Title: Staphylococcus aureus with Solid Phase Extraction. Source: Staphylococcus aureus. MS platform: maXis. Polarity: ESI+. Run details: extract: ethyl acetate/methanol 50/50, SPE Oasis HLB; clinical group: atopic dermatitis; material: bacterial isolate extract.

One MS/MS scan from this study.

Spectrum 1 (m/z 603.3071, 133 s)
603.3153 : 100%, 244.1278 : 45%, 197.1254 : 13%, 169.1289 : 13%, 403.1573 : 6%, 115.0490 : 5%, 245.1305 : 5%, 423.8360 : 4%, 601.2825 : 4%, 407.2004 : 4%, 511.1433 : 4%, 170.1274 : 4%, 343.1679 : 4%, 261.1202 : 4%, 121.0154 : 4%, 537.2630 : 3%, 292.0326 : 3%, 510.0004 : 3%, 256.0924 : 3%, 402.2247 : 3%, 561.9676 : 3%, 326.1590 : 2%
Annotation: Likely CC(C)C(N)C(=O)N1CCCC1C(=O)NC(Cc1ccc(O)cc1)C(=O)N1CCCC1C(=O)NC(CCC(N)=O)C(=O)O or a close isomer (C29H42N6O8, [M+H]+). Likely class: Polypeptides. A better scan would help confirm this. Confidence 0.73.
Structure candidates for C29H42N6O8 [M+H]+, most likely first: CC(C)C(N)C(=O)N1CCCC1C(=O)NC(Cc1ccc(O)cc1)C(=O)N1CCCC1C(=O)NC(CCC(N)=O)C(=O)O (0.73); not listed (0.27)
Peak formulas, by exact mass: m/z 115.0490 C4H7N2O2+; m/z 170.1274 C8H16N3O+; m/z 197.1254 C5H17N4O4+; m/z 244.1278 C10H18N3O4+; m/z 256.0924 C10H14N3O5+; m/z 603.3153 C29H43N6O8+ (precursor)
